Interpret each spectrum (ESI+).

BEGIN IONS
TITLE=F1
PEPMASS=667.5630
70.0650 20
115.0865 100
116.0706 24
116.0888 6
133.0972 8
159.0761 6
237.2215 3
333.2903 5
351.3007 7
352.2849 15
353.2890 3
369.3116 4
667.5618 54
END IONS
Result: Likely formula C39H74N2O6 ([M+H]+, ion C39H75N2O6+). Retention 1148 s.
Structure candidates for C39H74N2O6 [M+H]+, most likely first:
CCCCCCC=CCCCCCCCC(O)CC(=O)OC(CCCCCCCCCCCCC)CC(=O)NC(CCCN)C(=O)O (in silico) 11%
other 89%
Fragment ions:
m/z 70.0650 C4H8N+
m/z 115.0865 C5H11N2O+
m/z 116.0706 C5H10NO2+
m/z 133.0972 C5H13N2O2+
m/z 159.0761 C6H11N2O3+
m/z 333.2903 C21H37N2O+
m/z 351.3007 C21H39N2O2+
m/z 352.2849 C21H38NO3+
m/z 369.3116 C21H41N2O3+
m/z 667.5618 C39H75N2O6+ precursor

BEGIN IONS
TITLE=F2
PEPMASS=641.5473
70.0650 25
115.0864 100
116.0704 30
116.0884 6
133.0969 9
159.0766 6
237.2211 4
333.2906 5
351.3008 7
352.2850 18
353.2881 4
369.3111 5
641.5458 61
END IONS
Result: Likely formula C37H72N2O6 ([M+H]+, ion C37H73N2O6+). Retention 1149 s.
Fragment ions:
m/z 70.0650 C4H8N+
m/z 115.0864 C5H11N2O+
m/z 116.0704 C5H10NO2+
m/z 133.0969 C5H13N2O2+
m/z 159.0766 C6H11N2O3+
m/z 237.2211 C16H29O+
m/z 351.3008 C21H39N2O2+
m/z 352.2850 C21H38NO3+
m/z 369.3111 C21H41N2O3+
m/z 641.5458 C37H73N2O6+ precursor

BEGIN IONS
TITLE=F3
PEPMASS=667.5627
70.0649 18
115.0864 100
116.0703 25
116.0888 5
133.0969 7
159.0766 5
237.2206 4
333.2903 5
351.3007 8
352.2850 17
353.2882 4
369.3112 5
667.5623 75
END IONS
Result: Likely formula C39H74N2O6 ([M+H]+, ion C39H75N2O6+). Retention 1149 s.
Structure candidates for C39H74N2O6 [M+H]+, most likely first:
CCCCCCC=CCCCCCCCC(O)CC(=O)OC(CCCCCCCCCCCCC)CC(=O)NC(CCCN)C(=O)O (in silico) 11%
other 89%
Fragment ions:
m/z 70.0649 C4H8N+
m/z 115.0864 C5H11N2O+
m/z 116.0703 C5H10NO2+
m/z 133.0969 C5H13N2O2+
m/z 159.0766 C6H11N2O3+
m/z 333.2903 C21H37N2O+
m/z 351.3007 C21H39N2O2+
m/z 352.2850 C21H38NO3+
m/z 369.3112 C21H41N2O3+
m/z 667.5623 C39H75N2O6+ precursor

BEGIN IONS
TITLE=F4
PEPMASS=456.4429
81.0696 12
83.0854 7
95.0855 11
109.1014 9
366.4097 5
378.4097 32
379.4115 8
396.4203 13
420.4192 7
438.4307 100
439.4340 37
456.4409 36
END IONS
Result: Probably Cer 28:0;O2, C28H57NO3, as [M+H]+. Retention 1149 s.
Fragment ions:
m/z 81.0696 C6H9+
m/z 83.0854 C6H11+
m/z 95.0855 C7H11+
m/z 109.1014 C8H13+
m/z 366.4097 C25H52N+ (C3H6O3 lost)
m/z 378.4097 C26H52N+ (C2H6O3 lost)
m/z 396.4203 C26H54NO+ (C2H4O2 lost)
m/z 420.4192 C28H54NO+ (2 H2O lost)
m/z 438.4307 C28H56NO2+ (H2O lost)
m/z 456.4409 C28H58NO3+ precursor

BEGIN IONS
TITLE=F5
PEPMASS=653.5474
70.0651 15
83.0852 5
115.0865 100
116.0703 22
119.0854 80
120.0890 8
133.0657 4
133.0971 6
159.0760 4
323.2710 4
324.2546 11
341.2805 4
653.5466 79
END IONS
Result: Composition C38H73N2O6+; not identified further. A better scan would help confirm this. Retention 1150 s.
Fragment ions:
m/z 70.0651 C4H8N+
m/z 83.0852 C6H11+
m/z 115.0865 C5H11N2O+
m/z 116.0703 C5H10NO2+
m/z 119.0854 C9H11+
m/z 133.0971 C5H13N2O2+
m/z 159.0760 C6H11N2O3+
m/z 324.2546 C22H32N2+•
m/z 653.5466 C38H73N2O6+ precursor

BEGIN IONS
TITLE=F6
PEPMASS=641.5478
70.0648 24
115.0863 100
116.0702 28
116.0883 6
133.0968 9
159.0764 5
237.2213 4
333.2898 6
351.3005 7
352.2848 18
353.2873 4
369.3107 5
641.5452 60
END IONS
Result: Likely formula C37H72N2O6 ([M+H]+, ion C37H73N2O6+). Retention 1151 s.
Fragment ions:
m/z 70.0648 C4H8N+
m/z 115.0863 C5H11N2O+
m/z 116.0702 C5H10NO2+
m/z 133.0968 C5H13N2O2+
m/z 159.0764 C6H11N2O3+
m/z 333.2898 C21H37N2O+
m/z 351.3005 C21H39N2O2+
m/z 352.2848 C21H38NO3+
m/z 369.3107 C21H41N2O3+
m/z 641.5452 C37H73N2O6+ precursor

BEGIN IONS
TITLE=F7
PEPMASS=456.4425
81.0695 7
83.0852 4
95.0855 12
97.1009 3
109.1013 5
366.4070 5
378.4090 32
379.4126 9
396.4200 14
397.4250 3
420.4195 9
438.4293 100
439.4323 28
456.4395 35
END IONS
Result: Probably Cer 28:0;O2, C28H57NO3, as [M+H]+. Retention 1151 s.
Fragment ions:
m/z 81.0695 C6H9+
m/z 95.0855 C7H11+
m/z 109.1013 C8H13+
m/z 378.4090 C26H52N+ (C2H6O3 lost)
m/z 396.4200 C26H54NO+ (C2H4O2 lost)
m/z 420.4195 C28H54NO+ (2 H2O lost)
m/z 438.4293 C28H56NO2+ (H2O lost)
m/z 456.4395 C28H58NO3+ precursor

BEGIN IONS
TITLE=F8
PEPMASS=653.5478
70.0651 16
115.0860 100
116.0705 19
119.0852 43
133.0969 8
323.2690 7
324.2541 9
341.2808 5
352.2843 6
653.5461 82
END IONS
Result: Likely formula C38H72N2O6 ([M+H]+, ion C38H73N2O6+). A better scan would help confirm this. Retention 1151 s.
Structure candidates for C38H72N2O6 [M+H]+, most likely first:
CCCCCCCCCCCC(CC(=O)NC(CCCN)C(=O)O)OC(=O)CC(O)CCCCCCCC1CC1CCCCCC (in silico) 9%
CCCCCCCCCCCC(CC(=O)NC(CCCN)C(=O)O)OC(=O)C(O)CCCCCCCCC1CC1CCCCCC (in silico) 5%
other 86%
Fragment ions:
m/z 70.0651 C4H8N+
m/z 115.0860 C5H11N2O+
m/z 116.0705 C5H10NO2+
m/z 119.0852 C9H11+
m/z 133.0969 C5H13N2O2+
m/z 323.2690 C19H35N2O2+
m/z 352.2843 C21H38NO3+
m/z 653.5461 C38H73N2O6+ precursor

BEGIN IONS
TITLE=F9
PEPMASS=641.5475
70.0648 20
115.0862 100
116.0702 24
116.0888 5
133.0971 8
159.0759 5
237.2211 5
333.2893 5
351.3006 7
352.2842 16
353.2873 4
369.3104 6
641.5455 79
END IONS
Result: Likely formula C37H72N2O6 ([M+H]+, ion C37H73N2O6+). Retention 1152 s.
Fragment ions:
m/z 70.0648 C4H8N+
m/z 115.0862 C5H11N2O+
m/z 116.0702 C5H10NO2+
m/z 133.0971 C5H13N2O2+
m/z 159.0759 C6H11N2O3+
m/z 237.2211 C16H29O+
m/z 333.2893 C21H37N2O+
m/z 351.3006 C21H39N2O2+
m/z 352.2842 C21H38NO3+
m/z 369.3104 C21H41N2O3+
m/z 641.5455 C37H73N2O6+ precursor

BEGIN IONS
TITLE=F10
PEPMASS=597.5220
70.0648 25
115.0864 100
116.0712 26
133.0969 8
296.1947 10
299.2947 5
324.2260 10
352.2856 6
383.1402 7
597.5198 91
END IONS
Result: Tentatively 5-amino-2-(9-undecanoyloxynonadecanoylamino)pentanoic acid, CCCCCCCCCCC(=O)OC(CCCCCCCCCC)CCCCCCCC(=O)NC(CCCN)C(=O)O or a related isomer (C35H68N2O5, [M+H]+). Class: Carboxylic acids and derivatives. Retention 1158 s.
Fragment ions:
m/z 70.0648 C4H8N+
m/z 115.0864 C5H11N2O+
m/z 116.0712 C5H10NO2+
m/z 133.0969 C5H13N2O2+
m/z 299.2947 C19H39O2+
m/z 597.5198 C35H69N2O5+ precursor

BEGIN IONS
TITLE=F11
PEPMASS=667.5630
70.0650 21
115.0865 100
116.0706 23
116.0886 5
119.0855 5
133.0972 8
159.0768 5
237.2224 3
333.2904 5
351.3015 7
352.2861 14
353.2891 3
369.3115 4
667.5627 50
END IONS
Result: Likely formula C39H74N2O6 ([M+H]+, ion C39H75N2O6+). Retention 1162 s.
Structure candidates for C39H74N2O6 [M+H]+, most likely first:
CCCCCCC=CCCCCCCCC(O)CC(=O)OC(CCCCCCCCCCCCC)CC(=O)NC(CCCN)C(=O)O (in silico) 11%
other 89%
Fragment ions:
m/z 70.0650 C4H8N+
m/z 115.0865 C5H11N2O+
m/z 116.0706 C5H10NO2+
m/z 119.0855 C9H11+
m/z 133.0972 C5H13N2O2+
m/z 159.0768 C6H11N2O3+
m/z 333.2904 C21H37N2O+
m/z 352.2861 C24H36N2+•
m/z 369.3115 C21H41N2O3+
m/z 667.5627 C39H75N2O6+ precursor

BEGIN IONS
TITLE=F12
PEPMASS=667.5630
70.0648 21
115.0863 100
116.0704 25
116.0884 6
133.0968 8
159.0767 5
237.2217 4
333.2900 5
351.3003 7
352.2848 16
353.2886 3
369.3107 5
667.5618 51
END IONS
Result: Likely formula C39H74N2O6 ([M+H]+, ion C39H75N2O6+). Class: Carboxylic acids and derivatives. Retention 1163 s.
Structure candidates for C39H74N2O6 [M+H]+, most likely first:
CCCCCCC=CCCCCCCCC(O)CC(=O)OC(CCCCCCCCCCCCC)CC(=O)NC(CCCN)C(=O)O (in silico) 11%
other 89%
Fragment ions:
m/z 70.0648 C4H8N+
m/z 115.0863 C5H11N2O+
m/z 116.0704 C5H10NO2+
m/z 133.0968 C5H13N2O2+
m/z 159.0767 C6H11N2O3+
m/z 333.2900 C21H37N2O+
m/z 351.3003 C21H39N2O2+
m/z 352.2848 C21H38NO3+
m/z 369.3107 C21H41N2O3+
m/z 667.5618 C39H75N2O6+ precursor

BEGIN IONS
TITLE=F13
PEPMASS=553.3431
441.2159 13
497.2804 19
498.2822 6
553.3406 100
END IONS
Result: Ion formula probably C36H45N2O3+. Retention 1164 s.
Structure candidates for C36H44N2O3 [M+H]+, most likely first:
CCCCc1nn(C(C)C)c(COCc2ccccc2)c1Cc1ccc(-c2ccccc2C(=O)OC(C)(C)C)cc1 12%
other 88%
Fragment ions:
m/z 441.2159 C28H29N2O3+
m/z 497.2804 C32H37N2O3+ (C4H8 lost)
m/z 553.3406 C36H45N2O3+ precursor

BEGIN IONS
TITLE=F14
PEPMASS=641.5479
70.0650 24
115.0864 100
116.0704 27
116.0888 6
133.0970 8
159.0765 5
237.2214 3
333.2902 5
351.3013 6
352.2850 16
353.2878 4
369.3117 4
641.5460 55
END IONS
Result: Likely formula C37H72N2O6 ([M+H]+, ion C37H73N2O6+). Class: Carboxylic acids and derivatives. Retention 1165 s.
Fragment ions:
m/z 70.0650 C4H8N+
m/z 115.0864 C5H11N2O+
m/z 116.0704 C5H10NO2+
m/z 133.0970 C5H13N2O2+
m/z 159.0765 C6H11N2O3+
m/z 333.2902 C21H37N2O+
m/z 352.2850 C21H38NO3+
m/z 369.3117 C21H41N2O3+
m/z 641.5460 C37H73N2O6+ precursor

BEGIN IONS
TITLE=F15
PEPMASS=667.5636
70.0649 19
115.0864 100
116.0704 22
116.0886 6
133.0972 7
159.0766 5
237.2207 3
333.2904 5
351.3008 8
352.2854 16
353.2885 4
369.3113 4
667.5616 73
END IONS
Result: Likely formula C39H74N2O6 ([M+H]+, ion C39H75N2O6+). Retention 1165 s.
Structure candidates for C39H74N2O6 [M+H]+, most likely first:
CCCCCCC=CCCCCCCCC(O)CC(=O)OC(CCCCCCCCCCCCC)CC(=O)NC(CCCN)C(=O)O (in silico) 11%
other 89%
Fragment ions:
m/z 70.0649 C4H8N+
m/z 115.0864 C5H11N2O+
m/z 116.0704 C5H10NO2+
m/z 133.0972 C5H13N2O2+
m/z 159.0766 C6H11N2O3+
m/z 333.2904 C21H37N2O+
m/z 351.3008 C21H39N2O2+
m/z 369.3113 C21H41N2O3+
m/z 667.5616 C39H75N2O6+ precursor

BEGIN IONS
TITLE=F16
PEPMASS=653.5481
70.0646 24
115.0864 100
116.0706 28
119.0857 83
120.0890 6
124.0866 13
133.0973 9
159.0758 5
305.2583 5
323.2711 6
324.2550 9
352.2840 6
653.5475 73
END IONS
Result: Likely formula C38H72N2O6 ([M+H]+, ion C38H73N2O6+). A better scan would help confirm this. Retention 1165 s.
Structure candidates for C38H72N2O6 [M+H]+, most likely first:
CCCCCCCCCCCC(CC(=O)NC(CCCN)C(=O)O)OC(=O)CC(O)CCCCCCCC1CC1CCCCCC (in silico) 7%
CCCCCCCCCCCC(CC(=O)NC(CCCN)C(=O)O)OC(=O)C(O)CCCCCCCCC1CC1CCCCCC (in silico) 4%
other 89%
Fragment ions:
m/z 70.0646 C4H8N+
m/z 115.0864 C5H11N2O+
m/z 116.0706 C5H10NO2+
m/z 119.0857 C9H11+
m/z 133.0973 C5H13N2O2+
m/z 159.0758 C6H11N2O3+
m/z 305.2583 C19H33N2O+
m/z 352.2840 C21H38NO3+
m/z 653.5475 C38H73N2O6+ precursor

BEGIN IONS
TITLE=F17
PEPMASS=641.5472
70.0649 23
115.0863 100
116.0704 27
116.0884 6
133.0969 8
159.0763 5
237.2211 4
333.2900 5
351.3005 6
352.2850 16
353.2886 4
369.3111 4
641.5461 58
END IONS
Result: Likely formula C37H72N2O6 ([M+H]+, ion C37H73N2O6+). Retention 1166 s.
Fragment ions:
m/z 70.0649 C4H8N+
m/z 115.0863 C5H11N2O+
m/z 116.0704 C5H10NO2+
m/z 133.0969 C5H13N2O2+
m/z 159.0763 C6H11N2O3+
m/z 237.2211 C16H29O+
m/z 333.2900 C21H37N2O+
m/z 351.3005 C21H39N2O2+
m/z 352.2850 C21H38NO3+
m/z 369.3111 C21H41N2O3+
m/z 641.5461 C37H73N2O6+ precursor

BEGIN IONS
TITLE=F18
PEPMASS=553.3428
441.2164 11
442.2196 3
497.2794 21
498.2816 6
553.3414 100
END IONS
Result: Likely formula C32H51O4P ([M+Na]+, ion C32H51NaO4P+). This ion alone may not settle the call. Retention 1166 s.
Fragment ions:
m/z 441.2164 C24H35NaO4P+
m/z 497.2794 C28H43NaO4P+ (C4H8 lost)
m/z 553.3414 C32H51NaO4P+ precursor

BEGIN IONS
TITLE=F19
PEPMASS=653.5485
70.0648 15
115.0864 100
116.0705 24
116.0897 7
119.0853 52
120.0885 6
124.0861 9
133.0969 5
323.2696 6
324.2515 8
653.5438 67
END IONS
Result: Ion formula probably C38H73N2O6+. A better scan would help confirm this. Retention 1166 s.
Fragment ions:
m/z 70.0648 C4H8N+
m/z 115.0864 C5H11N2O+
m/z 116.0705 C5H10NO2+
m/z 119.0853 C9H11+
m/z 133.0969 C5H13N2O2+
m/z 323.2696 C19H35N2O2+
m/z 653.5438 C38H73N2O6+ precursor

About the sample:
Organism: Burkholderia
Acquired on: impact
This injection: strain: Burkholderia cenocepacia K56-2; genotype: wild type; medium: LB; extract: ethyl acetate
Dataset: Burkholderia trimethoprim LB
Tags: Burkholderia, Trimethoprim
